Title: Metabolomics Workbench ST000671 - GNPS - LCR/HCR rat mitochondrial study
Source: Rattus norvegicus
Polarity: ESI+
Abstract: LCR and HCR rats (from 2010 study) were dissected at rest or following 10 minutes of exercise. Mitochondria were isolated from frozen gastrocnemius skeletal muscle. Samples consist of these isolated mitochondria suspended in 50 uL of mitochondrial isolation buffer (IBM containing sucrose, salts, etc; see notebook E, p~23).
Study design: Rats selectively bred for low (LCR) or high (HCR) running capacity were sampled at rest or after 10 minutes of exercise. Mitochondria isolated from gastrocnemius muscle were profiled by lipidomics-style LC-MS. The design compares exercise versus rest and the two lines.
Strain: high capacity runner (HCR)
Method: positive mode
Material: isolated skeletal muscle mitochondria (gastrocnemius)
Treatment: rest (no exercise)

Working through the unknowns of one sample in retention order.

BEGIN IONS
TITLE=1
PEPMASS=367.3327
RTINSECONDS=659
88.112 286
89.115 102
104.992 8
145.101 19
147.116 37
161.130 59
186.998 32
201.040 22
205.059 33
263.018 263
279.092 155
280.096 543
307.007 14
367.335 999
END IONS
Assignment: Fragments with one fitting formula: 147.116 C11H15+, 88.112 C5H14N+. No confident formula. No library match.

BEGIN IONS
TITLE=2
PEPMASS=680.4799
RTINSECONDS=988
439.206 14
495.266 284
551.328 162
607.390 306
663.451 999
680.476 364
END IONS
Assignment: [M+NH4]+ of C42H63O4P; probably Tris(2,4-di-tert-butylphenyl)phosphate, CC(C)(C)c1ccc(OP(=O)(Oc2ccc(C(C)(C)C)cc2C(C)(C)C)Oc2ccc(C(C)(C)C)cc2C(C)(C)C)c(C(C)(C)C)c1 or a near isomer. Class: Organic phosphoric acids and derivatives.
Peaks:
680.476 C42H67NO4P+ (precursor)
663.451 C42H64O4P+ loss of NH3
607.390 C38H56O4P+ loss of C4H11N
551.328 C34H48O4P+
495.266 C30H40O4P+
Candidates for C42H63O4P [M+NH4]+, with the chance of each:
Tris(2,4-di-tert-butylphenyl)phosphate, CC(C)(C)c1ccc(OP(=O)(Oc2ccc(C(C)(C)C)cc2C(C)(C)C)Oc2ccc(C(C)(C)C)cc2C(C)(C)C)c(C(C)(C)C)c1 (36%)
none of these (64%)

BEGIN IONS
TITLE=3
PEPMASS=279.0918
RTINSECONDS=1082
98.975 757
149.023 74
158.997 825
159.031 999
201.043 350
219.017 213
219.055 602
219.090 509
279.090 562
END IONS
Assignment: Reads as metal adduct ion.

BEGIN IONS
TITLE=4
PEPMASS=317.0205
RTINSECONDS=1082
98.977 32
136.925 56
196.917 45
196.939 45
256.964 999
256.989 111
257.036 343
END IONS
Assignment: Reads as inorganic or metal-containing ion.

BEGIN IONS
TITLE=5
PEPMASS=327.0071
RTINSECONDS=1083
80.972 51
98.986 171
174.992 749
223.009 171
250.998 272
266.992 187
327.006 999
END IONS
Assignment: Ion formula probably C9H19Cl3O4P+. This scan alone may not settle the call.

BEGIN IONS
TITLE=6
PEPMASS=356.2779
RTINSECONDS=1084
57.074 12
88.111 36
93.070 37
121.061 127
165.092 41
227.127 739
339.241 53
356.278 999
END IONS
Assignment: [M+NH4]+ of C20H34O4; a weak lead is CC(C)(C)CC(C)(C)c1ccc(OCCOCCOCCO)cc1 or something close to it.
Peaks:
356.278 C20H38NO4+ (precursor)
227.127 C12H19O4+
93.070 C7H9+
Candidates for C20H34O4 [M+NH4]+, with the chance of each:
CC(C)(C)CC(C)(C)c1ccc(OCCOCCOCCO)cc1 (36%)
CCCCCC(C)(C)c1ccc(OCCOCCOCCO)cc1 (6%)
none of these (58%)

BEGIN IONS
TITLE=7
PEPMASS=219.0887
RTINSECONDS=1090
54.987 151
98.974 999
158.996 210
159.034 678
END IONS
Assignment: Reads as metal adduct ion.

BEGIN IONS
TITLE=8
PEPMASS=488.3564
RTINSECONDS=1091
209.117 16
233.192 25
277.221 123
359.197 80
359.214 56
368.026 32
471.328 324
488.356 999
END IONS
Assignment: [M+NH4]+ of C26H46O7, probably CC(C)(C)CC(C)(C)c1ccc(OCCOCCOCCOCCOCCOCCO)cc1. This scan alone may not settle the call.
Peaks:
488.356 C26H50NO7+ (precursor)
471.328 C26H47O7+ loss of NH3
209.117 C12H17O3+
Candidates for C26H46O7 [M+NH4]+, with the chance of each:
CC(C)(C)CC(C)(C)c1ccc(OCCOCCOCCOCCOCCOCCO)cc1 (72%)
none of these (28%)

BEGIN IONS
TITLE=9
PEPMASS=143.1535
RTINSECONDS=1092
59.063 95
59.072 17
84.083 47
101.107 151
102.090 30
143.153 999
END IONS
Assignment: Likely formula C8H18N2 ([M+H]+, ion C8H19N2+).

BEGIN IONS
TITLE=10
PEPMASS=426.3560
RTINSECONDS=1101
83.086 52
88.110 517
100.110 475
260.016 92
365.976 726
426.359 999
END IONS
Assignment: Ion formula probably C25H48NO4+. This scan alone may not settle the call.

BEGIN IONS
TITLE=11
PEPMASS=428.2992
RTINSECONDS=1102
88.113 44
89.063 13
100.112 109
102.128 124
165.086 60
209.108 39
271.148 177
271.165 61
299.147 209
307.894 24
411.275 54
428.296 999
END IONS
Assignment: Fragments with one fitting formula: 102.128 C6H16N+, 100.112 C6H14N+. No confident formula. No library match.

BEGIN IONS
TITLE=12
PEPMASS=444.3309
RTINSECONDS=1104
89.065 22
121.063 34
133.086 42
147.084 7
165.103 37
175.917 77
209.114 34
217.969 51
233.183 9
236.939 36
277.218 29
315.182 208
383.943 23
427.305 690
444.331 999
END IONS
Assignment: Tentatively CC(C)(C)CC(C)(C)c1ccc(OCCOCCOCCOCCOCCO)cc1 (C24H42O6, [M+NH4]+). This scan alone may not settle the call.
Peaks:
444.331 C24H46NO6+ (precursor)
427.305 C24H43O6+ loss of NH3
Candidates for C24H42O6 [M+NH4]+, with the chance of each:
CC(C)(C)CC(C)(C)c1ccc(OCCOCCOCCOCCOCCO)cc1 (57%)
CCCCCC(C)(C)c1ccc(OCCOCCOCCOCCOCCO)cc1 (4%)
none of these (39%)

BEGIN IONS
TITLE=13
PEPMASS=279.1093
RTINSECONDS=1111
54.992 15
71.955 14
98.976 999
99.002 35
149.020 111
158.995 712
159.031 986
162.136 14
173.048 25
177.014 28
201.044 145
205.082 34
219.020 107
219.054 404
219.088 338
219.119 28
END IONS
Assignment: Reads as metal adduct ion.

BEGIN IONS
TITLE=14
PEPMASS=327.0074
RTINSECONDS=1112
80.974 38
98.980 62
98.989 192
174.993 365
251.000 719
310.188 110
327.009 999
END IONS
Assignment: Ion formula probably C9H19Cl3O4P+. This spectrum alone may not be enough to confirm it.

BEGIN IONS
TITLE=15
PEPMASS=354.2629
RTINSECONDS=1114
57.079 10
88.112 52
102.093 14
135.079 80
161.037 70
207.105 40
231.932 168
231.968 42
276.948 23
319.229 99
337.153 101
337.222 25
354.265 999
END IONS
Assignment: Ion formula probably C20H36NO4+. This scan alone may not settle the call.

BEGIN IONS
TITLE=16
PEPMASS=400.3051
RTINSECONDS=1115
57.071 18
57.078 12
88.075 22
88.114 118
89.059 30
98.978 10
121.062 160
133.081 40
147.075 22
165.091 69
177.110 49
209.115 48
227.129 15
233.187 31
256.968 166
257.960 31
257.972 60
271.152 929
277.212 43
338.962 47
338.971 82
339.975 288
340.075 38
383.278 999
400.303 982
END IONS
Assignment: Tentatively Triton X-45(n=4), CC(C)(C)CC(C)(C)c1ccc(OCCOCCOCCOCCO)cc1 (C22H38O5, [M+NH4]+). This scan alone may not settle the call.
Peaks:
400.303 C22H42NO5+ (precursor)
383.278 C22H39O5+ loss of NH3
271.152 C14H23O5+
165.091 C10H13O2+
Candidates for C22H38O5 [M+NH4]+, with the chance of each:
Triton X-45(n=4), CC(C)(C)CC(C)(C)c1ccc(OCCOCCOCCOCCO)cc1 (55%)
CCCCCC(C)(C)c1ccc(OCCOCCOCCOCCO)cc1 (4%)
none of these (41%)

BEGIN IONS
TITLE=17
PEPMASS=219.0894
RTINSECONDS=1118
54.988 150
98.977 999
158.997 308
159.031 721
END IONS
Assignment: Reads as metal adduct ion.
